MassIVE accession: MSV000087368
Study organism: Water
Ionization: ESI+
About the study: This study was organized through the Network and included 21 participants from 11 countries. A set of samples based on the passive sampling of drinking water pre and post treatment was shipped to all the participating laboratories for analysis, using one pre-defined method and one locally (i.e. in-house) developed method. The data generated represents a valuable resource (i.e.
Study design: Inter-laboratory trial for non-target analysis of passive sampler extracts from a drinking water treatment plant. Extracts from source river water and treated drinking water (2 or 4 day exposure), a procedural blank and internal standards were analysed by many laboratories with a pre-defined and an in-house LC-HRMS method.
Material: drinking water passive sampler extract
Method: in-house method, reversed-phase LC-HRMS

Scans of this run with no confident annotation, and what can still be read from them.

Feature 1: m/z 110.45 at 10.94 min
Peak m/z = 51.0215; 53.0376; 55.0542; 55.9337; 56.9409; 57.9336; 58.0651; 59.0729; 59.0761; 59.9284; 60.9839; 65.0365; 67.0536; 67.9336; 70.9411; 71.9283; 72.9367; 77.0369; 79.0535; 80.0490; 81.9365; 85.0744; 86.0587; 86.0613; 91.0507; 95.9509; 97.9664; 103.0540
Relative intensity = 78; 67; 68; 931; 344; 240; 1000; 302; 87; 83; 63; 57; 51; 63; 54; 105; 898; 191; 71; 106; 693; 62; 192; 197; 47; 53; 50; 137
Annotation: No annotation.

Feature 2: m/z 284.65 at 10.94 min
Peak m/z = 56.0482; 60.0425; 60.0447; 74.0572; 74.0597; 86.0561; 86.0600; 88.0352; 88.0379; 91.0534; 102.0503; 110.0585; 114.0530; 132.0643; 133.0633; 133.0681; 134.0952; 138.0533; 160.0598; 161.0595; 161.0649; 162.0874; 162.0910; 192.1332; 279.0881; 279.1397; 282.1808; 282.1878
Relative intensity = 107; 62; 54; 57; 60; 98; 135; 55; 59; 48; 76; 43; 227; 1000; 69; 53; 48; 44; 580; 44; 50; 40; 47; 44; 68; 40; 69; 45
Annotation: Small ions: 74.0597 C3H8NO+, 60.0447 C2H6NO+.

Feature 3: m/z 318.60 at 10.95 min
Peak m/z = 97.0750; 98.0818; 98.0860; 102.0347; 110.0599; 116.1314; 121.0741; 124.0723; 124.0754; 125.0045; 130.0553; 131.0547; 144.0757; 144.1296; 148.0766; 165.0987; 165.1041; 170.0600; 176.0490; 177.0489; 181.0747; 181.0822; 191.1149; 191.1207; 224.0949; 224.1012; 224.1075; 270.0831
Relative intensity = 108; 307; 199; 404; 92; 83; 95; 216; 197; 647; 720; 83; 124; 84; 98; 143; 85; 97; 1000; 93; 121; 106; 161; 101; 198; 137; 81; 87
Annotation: Small ions: 110.0599 C6H8NO+.

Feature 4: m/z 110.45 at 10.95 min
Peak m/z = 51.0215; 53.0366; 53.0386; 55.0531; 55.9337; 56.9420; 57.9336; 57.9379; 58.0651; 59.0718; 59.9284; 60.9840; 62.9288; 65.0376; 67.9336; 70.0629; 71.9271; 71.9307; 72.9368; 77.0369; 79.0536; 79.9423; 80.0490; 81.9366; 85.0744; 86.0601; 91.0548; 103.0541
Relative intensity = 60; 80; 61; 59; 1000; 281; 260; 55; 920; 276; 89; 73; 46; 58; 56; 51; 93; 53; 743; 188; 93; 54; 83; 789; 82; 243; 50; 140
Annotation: Unassigned.

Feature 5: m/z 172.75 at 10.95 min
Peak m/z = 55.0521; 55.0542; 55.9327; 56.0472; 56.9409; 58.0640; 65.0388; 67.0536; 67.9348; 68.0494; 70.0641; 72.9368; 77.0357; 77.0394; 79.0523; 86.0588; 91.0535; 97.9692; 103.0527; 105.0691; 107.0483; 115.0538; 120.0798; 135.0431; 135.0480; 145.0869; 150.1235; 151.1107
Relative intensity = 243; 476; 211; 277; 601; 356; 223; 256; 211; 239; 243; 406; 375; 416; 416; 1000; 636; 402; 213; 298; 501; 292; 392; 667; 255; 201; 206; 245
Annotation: Not annotated.

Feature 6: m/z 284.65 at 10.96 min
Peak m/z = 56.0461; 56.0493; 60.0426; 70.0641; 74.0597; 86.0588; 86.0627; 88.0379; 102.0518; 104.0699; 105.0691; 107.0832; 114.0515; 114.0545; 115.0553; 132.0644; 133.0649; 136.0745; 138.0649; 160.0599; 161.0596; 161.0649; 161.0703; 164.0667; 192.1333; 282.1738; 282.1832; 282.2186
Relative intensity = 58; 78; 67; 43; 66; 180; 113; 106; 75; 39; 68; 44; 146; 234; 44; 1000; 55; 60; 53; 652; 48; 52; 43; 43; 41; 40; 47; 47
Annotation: Small ions: 74.0597 C3H8NO+, 56.0493 C3H6N+.

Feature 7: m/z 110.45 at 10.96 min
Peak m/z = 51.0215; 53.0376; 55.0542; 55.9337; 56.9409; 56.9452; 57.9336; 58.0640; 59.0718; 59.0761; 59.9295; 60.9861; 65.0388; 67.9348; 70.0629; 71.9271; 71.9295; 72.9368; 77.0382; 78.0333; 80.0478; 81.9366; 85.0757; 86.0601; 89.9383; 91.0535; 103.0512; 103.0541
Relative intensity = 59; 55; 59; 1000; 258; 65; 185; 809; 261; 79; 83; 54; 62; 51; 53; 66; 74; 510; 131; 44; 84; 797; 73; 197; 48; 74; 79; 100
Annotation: Unknown.

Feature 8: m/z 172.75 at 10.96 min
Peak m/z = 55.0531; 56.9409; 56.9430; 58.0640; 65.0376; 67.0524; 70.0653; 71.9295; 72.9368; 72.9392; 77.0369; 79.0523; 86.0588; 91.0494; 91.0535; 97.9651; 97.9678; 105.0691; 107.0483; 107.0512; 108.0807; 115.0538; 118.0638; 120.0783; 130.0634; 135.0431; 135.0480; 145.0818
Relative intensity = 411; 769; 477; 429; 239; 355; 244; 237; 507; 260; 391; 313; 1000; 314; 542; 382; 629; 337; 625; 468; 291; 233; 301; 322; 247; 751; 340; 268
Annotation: No confident match or formula.

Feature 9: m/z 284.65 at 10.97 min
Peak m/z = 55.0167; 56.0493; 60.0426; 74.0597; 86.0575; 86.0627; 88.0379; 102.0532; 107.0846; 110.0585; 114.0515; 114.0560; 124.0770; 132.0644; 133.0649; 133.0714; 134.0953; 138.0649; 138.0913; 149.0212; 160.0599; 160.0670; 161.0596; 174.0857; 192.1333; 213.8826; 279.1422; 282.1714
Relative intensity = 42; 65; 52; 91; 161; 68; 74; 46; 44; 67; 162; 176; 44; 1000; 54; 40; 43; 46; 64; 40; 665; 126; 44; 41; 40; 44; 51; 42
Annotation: Small ions: 74.0597 C3H8NO+, 56.0493 C3H6N+.

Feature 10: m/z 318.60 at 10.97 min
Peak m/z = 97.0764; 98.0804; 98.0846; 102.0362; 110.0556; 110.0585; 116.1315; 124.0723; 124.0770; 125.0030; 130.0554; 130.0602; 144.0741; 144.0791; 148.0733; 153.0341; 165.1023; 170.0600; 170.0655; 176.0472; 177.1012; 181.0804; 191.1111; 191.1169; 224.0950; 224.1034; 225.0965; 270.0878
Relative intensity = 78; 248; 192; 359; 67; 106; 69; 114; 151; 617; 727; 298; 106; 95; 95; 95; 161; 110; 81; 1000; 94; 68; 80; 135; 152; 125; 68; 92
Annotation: Small ions: 97.0764 C5H9N2+.

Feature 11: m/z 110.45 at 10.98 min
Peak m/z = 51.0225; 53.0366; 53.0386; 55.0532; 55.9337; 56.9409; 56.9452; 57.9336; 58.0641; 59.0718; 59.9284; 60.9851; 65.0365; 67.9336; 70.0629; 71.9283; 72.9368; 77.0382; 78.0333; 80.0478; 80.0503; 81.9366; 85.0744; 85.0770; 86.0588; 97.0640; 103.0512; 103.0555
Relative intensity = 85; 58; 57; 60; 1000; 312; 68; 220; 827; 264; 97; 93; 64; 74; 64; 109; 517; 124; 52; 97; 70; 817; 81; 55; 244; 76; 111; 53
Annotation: No annotation.

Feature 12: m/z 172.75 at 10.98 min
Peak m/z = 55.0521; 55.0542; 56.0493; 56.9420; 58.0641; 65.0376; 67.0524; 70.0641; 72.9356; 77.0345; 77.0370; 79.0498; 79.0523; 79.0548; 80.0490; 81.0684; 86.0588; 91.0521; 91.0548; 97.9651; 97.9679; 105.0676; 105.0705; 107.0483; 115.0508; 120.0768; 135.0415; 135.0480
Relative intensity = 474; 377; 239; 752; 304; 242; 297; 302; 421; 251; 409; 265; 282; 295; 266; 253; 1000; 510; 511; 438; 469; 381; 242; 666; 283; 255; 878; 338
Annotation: Unknown.

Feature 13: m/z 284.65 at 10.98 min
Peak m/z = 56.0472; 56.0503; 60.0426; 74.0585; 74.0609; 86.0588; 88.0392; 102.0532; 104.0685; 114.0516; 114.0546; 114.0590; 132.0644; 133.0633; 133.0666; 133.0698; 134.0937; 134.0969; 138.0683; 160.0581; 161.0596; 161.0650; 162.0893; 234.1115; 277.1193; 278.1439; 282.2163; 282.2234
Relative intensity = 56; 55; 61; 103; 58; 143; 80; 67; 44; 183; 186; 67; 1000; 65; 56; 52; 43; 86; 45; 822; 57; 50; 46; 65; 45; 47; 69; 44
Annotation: No confident match or formula.

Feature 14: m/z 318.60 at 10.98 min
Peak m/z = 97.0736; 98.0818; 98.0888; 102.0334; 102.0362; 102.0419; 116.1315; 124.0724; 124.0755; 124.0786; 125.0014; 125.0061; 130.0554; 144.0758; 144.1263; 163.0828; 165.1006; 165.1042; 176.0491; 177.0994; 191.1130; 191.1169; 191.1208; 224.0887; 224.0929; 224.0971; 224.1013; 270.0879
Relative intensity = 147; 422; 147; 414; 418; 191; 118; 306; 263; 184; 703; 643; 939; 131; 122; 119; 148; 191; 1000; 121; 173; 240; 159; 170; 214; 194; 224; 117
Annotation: No confident match or formula.

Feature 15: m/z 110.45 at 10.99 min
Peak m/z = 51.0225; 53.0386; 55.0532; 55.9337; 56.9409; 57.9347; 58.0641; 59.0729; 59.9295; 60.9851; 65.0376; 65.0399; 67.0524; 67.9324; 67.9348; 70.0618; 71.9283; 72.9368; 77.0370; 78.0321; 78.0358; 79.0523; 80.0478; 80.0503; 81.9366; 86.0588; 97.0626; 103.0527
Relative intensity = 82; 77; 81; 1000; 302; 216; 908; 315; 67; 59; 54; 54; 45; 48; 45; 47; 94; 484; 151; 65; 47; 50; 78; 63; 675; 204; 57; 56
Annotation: No confident match or formula.

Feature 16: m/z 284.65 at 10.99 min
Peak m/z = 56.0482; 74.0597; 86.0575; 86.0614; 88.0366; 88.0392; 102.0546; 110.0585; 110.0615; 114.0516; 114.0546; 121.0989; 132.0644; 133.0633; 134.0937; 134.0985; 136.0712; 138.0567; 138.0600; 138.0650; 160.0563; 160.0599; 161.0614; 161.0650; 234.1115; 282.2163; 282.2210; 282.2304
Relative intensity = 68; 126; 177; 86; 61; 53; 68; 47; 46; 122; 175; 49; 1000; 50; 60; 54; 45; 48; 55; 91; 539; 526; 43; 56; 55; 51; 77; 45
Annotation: Small ions: 74.0597 C3H8NO+.

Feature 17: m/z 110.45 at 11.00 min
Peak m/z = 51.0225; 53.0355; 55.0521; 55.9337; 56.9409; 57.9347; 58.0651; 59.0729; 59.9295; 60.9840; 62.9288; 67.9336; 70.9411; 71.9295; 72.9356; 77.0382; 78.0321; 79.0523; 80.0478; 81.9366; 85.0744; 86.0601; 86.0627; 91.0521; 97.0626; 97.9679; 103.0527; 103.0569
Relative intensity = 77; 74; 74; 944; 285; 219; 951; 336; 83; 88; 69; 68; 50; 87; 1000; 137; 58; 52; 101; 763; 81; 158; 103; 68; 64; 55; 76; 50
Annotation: Not annotated.

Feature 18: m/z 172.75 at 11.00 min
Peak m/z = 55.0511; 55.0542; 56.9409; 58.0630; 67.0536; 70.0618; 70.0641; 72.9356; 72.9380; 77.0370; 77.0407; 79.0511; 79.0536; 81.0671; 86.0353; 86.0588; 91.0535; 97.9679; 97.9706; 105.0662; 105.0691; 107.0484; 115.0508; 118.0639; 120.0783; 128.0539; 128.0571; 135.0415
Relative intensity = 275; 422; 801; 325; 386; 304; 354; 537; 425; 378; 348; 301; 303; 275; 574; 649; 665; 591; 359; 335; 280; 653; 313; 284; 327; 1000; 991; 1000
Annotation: Not annotated.

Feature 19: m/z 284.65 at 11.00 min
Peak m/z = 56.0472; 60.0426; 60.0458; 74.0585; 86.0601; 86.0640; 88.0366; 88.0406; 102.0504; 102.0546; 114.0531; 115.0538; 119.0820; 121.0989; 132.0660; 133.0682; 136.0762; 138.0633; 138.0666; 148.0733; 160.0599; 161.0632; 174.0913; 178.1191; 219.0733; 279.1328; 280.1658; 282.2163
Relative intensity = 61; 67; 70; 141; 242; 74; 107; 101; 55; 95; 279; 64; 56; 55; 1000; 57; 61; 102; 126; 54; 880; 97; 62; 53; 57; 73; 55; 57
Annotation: No confident match or formula.
